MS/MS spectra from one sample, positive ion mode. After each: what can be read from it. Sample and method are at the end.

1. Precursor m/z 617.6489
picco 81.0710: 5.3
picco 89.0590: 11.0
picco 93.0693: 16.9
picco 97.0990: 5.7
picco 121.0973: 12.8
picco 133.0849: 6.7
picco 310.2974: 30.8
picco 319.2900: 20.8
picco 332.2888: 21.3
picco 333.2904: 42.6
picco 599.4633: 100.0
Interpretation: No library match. No formula scored well. Fragments with one fitting formula: 89.0590 C4H9O2+, 81.0710 C6H9+. Elutes at 9.4 min.

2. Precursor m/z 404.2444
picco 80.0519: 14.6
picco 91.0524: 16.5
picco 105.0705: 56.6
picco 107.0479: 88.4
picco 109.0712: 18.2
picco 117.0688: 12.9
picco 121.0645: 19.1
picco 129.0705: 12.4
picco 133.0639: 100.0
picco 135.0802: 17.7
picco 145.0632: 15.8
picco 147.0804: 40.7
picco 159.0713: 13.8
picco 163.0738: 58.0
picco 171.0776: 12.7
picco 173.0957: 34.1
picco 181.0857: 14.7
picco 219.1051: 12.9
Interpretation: C23H34NO5+; most likely C23H33NO5 as [M+H]+. No structure assigned. Estimated probability 0.85. Elutes at 9.5 min.
Annotated peaks: 181.0857 C10H13O3+ | 173.0957 C12H13O+ | 147.0804 C10H11O+ | 135.0802 C9H11O+ | 133.0639 C9H9O+ | 129.0705 C10H9+ | 121.0645 C8H9O+ | 117.0688 C9H9+ | 107.0479 C7H7O+ | 105.0705 C8H9+

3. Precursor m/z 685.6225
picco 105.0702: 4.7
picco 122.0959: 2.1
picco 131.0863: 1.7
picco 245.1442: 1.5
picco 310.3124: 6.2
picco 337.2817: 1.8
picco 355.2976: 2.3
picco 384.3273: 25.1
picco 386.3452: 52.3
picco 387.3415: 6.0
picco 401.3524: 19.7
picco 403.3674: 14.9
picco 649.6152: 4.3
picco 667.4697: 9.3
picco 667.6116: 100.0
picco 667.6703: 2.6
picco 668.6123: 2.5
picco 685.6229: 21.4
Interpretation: C44H81N2O3+; most likely C44H80N2O3 as [M+H]+. No structure assigned. Estimated probability 0.87. Elutes at 9.5 min.
Annotated peaks: 685.6229 C44H81N2O3+ (precursor) | 667.6116 C44H79N2O2+ loss of H2O | 403.3674 C26H47N2O+ | 401.3524 C26H45N2O+ | 386.3452 C26H44NO+ | 384.3273 C26H42NO+ | 310.3124 C20H40NO+ | 105.0702 C8H9+
Possible structures for C44H80N2O3 [M+H]+ (probability): CCCCCCCCCCCCCCCCCC(=O)NCc1cccc(CNC(=O)CCCCCCCCCCC(O)CCCCCC)c1 0.16 | CCCCCCCCCCCCCCCCCC(=O)NCc1cccc(CNC(=O)CCCCCCCCCCCCCCCCCO)c1 (in silico) 0.03 | not listed 0.81

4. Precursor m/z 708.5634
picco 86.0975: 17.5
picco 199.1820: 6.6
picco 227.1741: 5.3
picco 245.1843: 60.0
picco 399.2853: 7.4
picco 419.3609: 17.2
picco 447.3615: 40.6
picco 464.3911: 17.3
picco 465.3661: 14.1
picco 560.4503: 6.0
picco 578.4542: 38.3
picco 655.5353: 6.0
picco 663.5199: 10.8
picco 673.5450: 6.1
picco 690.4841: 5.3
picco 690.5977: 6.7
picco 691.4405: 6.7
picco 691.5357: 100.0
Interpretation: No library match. No formula scored well. Mass differences fit NH3 to 691.5357. Fragments with one fitting formula: 86.0975 C5H12N+. Elutes at 9.5 min.

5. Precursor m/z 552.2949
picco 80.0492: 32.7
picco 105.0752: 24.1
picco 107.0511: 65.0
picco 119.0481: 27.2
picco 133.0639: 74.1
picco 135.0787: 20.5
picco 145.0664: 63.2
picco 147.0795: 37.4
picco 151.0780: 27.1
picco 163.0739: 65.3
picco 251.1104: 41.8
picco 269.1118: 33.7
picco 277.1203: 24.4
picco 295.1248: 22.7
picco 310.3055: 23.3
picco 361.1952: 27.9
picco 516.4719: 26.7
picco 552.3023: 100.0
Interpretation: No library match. No formula scored well. Elutes at 9.5 min.

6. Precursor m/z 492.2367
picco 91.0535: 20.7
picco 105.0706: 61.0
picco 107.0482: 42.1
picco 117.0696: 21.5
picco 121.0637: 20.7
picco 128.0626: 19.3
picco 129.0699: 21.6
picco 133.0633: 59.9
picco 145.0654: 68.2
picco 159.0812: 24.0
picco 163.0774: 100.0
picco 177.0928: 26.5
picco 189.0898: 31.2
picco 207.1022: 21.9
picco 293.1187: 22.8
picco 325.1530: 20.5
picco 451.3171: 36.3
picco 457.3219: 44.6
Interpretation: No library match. No formula scored well. Fragments with one fitting formula: 129.0699 C10H9+, 105.0706 C8H9+. Elutes at 9.5 min.

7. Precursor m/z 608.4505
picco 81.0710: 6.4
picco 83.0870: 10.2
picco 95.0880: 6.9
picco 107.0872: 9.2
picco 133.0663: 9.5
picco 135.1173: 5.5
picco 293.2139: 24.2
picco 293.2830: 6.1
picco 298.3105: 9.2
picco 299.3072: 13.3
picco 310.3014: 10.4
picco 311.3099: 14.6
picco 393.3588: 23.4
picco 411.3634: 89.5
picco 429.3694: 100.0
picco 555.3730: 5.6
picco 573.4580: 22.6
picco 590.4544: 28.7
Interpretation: Tentative composition C35H62NO7+. Elutes at 9.5 min.

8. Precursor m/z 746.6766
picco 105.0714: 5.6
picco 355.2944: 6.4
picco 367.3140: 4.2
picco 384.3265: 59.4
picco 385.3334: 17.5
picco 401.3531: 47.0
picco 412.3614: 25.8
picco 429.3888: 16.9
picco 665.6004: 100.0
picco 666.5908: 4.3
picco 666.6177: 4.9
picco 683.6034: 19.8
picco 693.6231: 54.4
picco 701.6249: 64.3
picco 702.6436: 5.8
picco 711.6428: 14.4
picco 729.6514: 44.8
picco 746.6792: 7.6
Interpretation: Tentative composition C46H88N3O4+. This ion alone may not settle the call. Estimated probability 0.67. Elutes at 9.5 min.
Annotated peaks: 746.6792 C46H88N3O4+ (precursor) | 729.6514 C46H85N2O4+ loss of NH3 | 711.6428 C46H83N2O3+ loss of H2O + NH3 | 702.6436 C45H84NO4+ loss of CH4N2 | 701.6249 C44H81N2O4+ loss of C2H7N | 683.6034 C44H79N2O3+ loss of C2H9NO | 666.5908 C43H76N3O2+ loss of C3H12O2 | 665.6004 C44H77N2O2+ loss of C2H11NO2 | 401.3531 C26H45N2O+ | 385.3334 C23H45O4+ | 384.3265 C26H42NO+ | 367.3140 C25H39N2+ | 355.2944 C20H39N2O3+

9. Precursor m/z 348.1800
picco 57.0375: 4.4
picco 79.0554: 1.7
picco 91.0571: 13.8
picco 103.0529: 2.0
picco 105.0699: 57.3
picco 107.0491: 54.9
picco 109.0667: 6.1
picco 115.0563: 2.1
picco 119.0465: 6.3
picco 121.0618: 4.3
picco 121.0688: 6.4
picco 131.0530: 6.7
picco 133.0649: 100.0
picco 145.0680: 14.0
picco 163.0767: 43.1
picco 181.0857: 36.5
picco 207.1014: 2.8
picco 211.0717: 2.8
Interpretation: C19H26NO5+; most likely C19H22O5 as [M+NH4]+. No structure assigned. Estimated probability 0.74. Elutes at 9.5 min.
Annotated peaks: 181.0857 C10H13O3+ | 163.0767 C10H11O2+ | 133.0649 C9H9O+ | 107.0491 C7H7O+ | 105.0699 C8H9+
Possible structures for C19H22O5 [M+NH4]+ (probability): OCC(O)COc1ccc(Cc2ccc(OCC3CO3)cc2)cc1 0.18 | OCC(O)COc1ccccc1Cc1ccccc1OCC1CO1 0.06 | OCC(O)COc1ccccc1Cc1ccc(OCC2CO2)cc1 0.05 | not listed 0.71

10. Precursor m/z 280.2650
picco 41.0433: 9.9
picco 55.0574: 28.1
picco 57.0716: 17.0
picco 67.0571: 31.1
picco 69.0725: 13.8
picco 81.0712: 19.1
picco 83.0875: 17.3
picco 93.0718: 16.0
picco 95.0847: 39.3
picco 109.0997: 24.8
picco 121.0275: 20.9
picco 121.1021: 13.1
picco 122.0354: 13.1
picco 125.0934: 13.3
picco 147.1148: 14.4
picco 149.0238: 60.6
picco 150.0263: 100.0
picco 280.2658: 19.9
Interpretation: Tentative composition C18H34NO+. A better scan would help confirm this. Much of the strong signal is not assigned to this ion. Elutes at 9.6 min.

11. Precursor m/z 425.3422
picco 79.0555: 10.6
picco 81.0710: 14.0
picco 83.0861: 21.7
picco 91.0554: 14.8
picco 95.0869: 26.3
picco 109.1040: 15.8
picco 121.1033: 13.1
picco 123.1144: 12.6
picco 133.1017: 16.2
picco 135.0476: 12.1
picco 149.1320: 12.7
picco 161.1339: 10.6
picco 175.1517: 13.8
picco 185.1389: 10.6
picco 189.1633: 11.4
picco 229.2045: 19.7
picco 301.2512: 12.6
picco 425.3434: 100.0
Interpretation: Tentative composition C29H45O2+. Estimated probability 0.89. Elutes at 9.6 min.
Annotated peaks: 425.3434 C29H45O2+ (precursor) | 301.2512 C21H33O+ | 189.1633 C14H21+ | 161.1339 C12H17+ | 149.1320 C11H17+ | 133.1017 C10H13+ | 95.0869 C7H11+ | 91.0554 C7H7+ | 83.0861 C6H11+ | 81.0710 C6H9+ | 79.0555 C6H7+

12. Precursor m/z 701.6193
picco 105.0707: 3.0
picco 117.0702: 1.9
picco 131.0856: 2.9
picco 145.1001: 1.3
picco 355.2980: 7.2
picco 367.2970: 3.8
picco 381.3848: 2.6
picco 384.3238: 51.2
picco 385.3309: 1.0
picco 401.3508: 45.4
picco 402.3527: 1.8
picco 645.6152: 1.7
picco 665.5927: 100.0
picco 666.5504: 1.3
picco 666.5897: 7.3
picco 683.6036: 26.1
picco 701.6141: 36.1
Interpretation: Tentative composition C44H81N2O4+. Class: Fatty Acyls. Estimated probability 0.83. Elutes at 9.6 min.
Annotated peaks: 701.6141 C44H81N2O4+ (precursor) | 683.6036 C44H79N2O3+ loss of H2O

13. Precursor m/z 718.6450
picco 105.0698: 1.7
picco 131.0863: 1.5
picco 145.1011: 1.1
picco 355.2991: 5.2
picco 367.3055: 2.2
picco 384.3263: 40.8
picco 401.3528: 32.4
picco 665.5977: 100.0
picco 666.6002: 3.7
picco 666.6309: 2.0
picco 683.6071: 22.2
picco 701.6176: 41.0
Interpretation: C44H84N3O4+; most likely C44H80N2O4 as [M+NH4]+. No structure assigned. Estimated probability 0.72. Elutes at 9.6 min.
Annotated peaks: 701.6176 C44H81N2O4+ loss of NH3 | 683.6071 C44H79N2O3+ loss of H2O + NH3 | 665.5977 C44H77N2O2+ loss of 2 H2O + NH3 | 401.3528 C26H45N2O+ | 384.3263 C26H42NO+ | 355.2991 C25H39O+
Possible structures for C44H80N2O4 [M+NH4]+ (probability): CCCCCCC(O)CCCCCCCCCCC(=O)NCc1cccc(CNC(=O)CCCCCCCCCCC(O)CCCCCC)c1 0.30 | CCCCCCC(O)CCCCCCCCCCC(=O)NCc1ccc(CNC(=O)CCCCCCCCCCC(O)CCCCCC)cc1 0.08 | not listed 0.62

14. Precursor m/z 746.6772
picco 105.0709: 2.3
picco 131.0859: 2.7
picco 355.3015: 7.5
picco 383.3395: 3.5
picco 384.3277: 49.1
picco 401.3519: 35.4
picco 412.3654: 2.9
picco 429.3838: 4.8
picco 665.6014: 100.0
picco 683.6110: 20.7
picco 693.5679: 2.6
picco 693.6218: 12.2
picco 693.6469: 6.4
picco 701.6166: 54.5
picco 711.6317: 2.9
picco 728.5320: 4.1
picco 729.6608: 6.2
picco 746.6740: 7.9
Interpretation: Tentative composition C46H88N3O4+. This ion alone may not settle the call. Estimated probability 0.64. Elutes at 9.6 min.
Annotated peaks: 746.6740 C46H88N3O4+ (precursor) | 701.6166 C44H81N2O4+ loss of C2H7N | 693.6469 C43H85N2O4+ loss of C3H3N | 683.6110 C44H79N2O3+ loss of C2H9NO | 665.6014 C44H77N2O2+ loss of C2H11NO2 | 429.3838 C28H49N2O+ | 401.3519 C26H45N2O+ | 384.3277 C26H42NO+ | 355.3015 C25H39O+

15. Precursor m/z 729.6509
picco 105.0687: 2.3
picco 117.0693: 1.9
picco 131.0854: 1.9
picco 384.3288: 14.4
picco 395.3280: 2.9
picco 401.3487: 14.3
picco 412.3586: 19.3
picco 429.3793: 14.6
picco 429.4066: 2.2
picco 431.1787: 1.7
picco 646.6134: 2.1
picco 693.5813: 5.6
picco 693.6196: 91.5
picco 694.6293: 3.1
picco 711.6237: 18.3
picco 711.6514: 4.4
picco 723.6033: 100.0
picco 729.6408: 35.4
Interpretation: Tentative composition C46H85N2O4+. A better scan would help confirm this. Elutes at 9.6 min.

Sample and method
Instrument: TripleTOF 5600
This injection: run type: pooled QC; method: positive mode, TripleTOF 5600
Title: Nitrogen deposition soil samples
Accession: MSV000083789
